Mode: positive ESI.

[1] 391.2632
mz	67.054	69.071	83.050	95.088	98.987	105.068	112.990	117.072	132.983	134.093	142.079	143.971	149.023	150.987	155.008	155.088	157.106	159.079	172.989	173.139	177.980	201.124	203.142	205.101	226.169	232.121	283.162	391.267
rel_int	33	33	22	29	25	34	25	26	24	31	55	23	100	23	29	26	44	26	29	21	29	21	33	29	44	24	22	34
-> By mass alone: 155.088 C12H11+, 69.071 C5H9+, 67.054 C5H7+.
